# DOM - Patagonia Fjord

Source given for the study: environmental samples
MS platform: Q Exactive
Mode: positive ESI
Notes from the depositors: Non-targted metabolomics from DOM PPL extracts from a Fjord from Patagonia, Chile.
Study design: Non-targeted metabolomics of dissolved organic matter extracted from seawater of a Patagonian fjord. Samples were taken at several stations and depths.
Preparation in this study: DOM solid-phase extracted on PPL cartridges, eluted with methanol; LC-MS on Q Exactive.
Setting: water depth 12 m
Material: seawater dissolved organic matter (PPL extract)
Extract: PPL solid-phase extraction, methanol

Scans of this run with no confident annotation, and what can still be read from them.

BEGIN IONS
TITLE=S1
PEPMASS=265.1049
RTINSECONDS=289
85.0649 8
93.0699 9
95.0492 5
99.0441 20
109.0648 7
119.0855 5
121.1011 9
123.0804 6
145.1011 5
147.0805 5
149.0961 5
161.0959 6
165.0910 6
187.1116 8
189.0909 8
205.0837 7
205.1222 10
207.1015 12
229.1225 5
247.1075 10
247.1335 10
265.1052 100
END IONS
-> Ion C12H18NaO5+, likely [M+Na]+ of C12H18O5; structure open. Estimated probability 0.80.
Peaks: 265.1052: C12H18NaO5+ (precursor); 207.1015: C12H15O3+ loss of H3NaO2; 205.0837: C10H14NaO3+ loss of C2H4O2; 189.0909: C12H13O2+ loss of H5NaO3; 165.0910: C10H13O2+; 161.0959: C11H13O+; 147.0805: C10H11O+; 145.1011: C11H13+; 119.0855: C9H11+; 109.0648: C7H9O+; 99.0441: C5H7O2+; 95.0492: C6H7O+; 93.0699: C7H9+; 85.0649: C5H9O+

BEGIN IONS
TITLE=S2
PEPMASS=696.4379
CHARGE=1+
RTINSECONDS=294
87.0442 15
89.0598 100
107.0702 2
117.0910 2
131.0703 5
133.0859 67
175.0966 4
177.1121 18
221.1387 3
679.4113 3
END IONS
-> [M+NH4]+ of C30H62O16, probably HO-PEG15-OH, OCCOCCOCCOCCOCCOCCOCCOCCOCCOCCOCCOCCOCCOCCOCCO. Likely class: Organooxygen compounds. Estimated probability 0.89.
Peaks: 177.1121: C8H17O4+; 131.0703: C6H11O3+; 89.0598: C4H9O2+; 87.0442: C4H7O2+
Structure candidates for C30H62O16 [M+NH4]+, most likely first: 89% HO-PEG15-OH, OCCOCCOCCOCCOCCOCCOCCOCCOCCOCCOCCOCCOCCOCCOCCO; 11% none of these

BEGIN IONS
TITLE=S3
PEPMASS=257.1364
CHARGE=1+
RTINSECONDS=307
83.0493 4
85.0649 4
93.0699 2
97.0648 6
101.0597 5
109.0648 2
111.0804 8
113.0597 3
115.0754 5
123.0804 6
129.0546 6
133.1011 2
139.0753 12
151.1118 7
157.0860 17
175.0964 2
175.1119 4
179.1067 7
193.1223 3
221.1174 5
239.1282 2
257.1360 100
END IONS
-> Ion C11H22NaO5+, likely [M+Na]+ of C11H22O5; structure open. This ion alone may not settle the call. Estimated probability 0.80.
Peaks: 257.1360: C11H22NaO5+ (precursor); 179.1067: C11H15O2+ loss of H7NaO3; 175.0964: C8H15O4+ loss of C3H7NaO; 157.0860: C8H13O3+; 151.1118: C10H15O+; 139.0753: C8H11O2+; 129.0546: C6H9O3+; 115.0754: C6H11O2+; 113.0597: C6H9O2+; 111.0804: C7H11O+; 109.0648: C7H9O+; 101.0597: C5H9O2+; 97.0648: C6H9O+; 93.0699: C7H9+; 85.0649: C5H9O+; 83.0493: C5H7O+
